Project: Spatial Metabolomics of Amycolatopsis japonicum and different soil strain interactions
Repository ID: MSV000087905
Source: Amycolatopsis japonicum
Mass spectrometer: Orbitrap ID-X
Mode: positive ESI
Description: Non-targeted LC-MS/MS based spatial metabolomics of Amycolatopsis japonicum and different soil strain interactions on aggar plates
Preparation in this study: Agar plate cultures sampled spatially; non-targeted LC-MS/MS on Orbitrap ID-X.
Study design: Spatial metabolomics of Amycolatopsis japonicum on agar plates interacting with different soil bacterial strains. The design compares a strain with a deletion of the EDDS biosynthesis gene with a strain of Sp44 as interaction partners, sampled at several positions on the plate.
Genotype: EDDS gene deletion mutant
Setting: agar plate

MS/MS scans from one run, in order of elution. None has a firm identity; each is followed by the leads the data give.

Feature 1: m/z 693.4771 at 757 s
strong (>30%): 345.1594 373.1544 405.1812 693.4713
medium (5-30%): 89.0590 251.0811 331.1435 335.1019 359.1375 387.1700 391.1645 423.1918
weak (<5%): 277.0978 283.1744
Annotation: Ion formula probably C34H70NaO12+. Another ion of the same compound would help confirm this.

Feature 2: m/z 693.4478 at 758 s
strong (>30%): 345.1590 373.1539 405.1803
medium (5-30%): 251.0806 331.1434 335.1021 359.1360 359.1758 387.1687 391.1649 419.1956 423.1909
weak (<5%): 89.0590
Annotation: Candidate ion formulas, none certain: C41H61N2O7+ (90% of fragment height). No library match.

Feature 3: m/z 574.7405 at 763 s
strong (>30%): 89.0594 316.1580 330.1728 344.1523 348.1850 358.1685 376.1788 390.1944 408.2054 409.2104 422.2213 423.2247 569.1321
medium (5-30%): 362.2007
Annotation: By mass alone: 89.0594 C4H9O2+. Formula: undetermined. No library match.

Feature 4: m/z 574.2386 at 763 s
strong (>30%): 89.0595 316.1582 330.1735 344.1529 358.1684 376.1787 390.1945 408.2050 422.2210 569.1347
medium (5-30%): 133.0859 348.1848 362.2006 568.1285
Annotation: By mass alone: 133.0859 C6H13O3+, 89.0595 C4H9O2+. Formula: undetermined. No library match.

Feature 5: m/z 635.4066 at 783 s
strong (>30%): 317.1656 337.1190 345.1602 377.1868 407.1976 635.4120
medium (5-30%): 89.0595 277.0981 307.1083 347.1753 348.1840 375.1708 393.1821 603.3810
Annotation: By mass alone: 89.0595 C4H9O2+. Formula: undetermined. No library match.

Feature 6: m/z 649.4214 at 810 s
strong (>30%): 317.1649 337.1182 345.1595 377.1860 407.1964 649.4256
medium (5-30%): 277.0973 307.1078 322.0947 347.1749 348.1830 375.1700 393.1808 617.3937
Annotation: Candidate ion formulas, none certain: C39H57N2O6+ (100% of fragment height). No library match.

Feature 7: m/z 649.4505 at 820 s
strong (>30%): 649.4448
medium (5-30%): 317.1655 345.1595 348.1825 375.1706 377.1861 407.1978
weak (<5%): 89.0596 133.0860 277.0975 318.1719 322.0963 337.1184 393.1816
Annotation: By mass alone: 133.0860 C6H13O3+, 89.0596 C4H9O2+. Formula: undetermined. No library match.

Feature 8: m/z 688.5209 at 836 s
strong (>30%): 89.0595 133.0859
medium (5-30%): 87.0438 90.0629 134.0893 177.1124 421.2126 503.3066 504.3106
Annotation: Likely formula C34H70O12 ([M+NH4]+, ion C34H74NO12+). Estimated probability 0.85.
Peak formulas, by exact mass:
- 503.3066: C22H47O12+
- 177.1124: C8H17O4+
- 133.0859: C6H13O3+
- 89.0595: C4H9O2+
- 87.0438: C4H7O2+
Possible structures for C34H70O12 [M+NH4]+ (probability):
- CCCCCCCCCCCCOCCOCCOCCOCCOCCOCCOCCOCCOCCOCCOCCO, p=0.36
- CCCCCCCCCCC(C)OCCOCCOCCOCCOCCOCCOCCOCCOCCOCCOCCO (in silico), p=0.04
- something else, p=0.60

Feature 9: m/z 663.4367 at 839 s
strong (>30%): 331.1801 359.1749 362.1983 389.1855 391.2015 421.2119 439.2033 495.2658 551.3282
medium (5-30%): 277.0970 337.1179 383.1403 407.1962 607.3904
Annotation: Ion formula probably C40H59N2O6+. Estimated probability 0.59.
Peak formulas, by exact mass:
- 421.2119: C25H29N2O4+
- 407.1962: C24H27N2O4+
- 391.2015: C24H27N2O3+
- 389.1855: C24H25N2O3+
- 362.1983: C23H26N2O2+•
- 359.1749: C23H23N2O2+
- 337.1179: C19H17N2O4+
- 331.1801: C22H23N2O+
- 277.0970: C17H13N2O2+
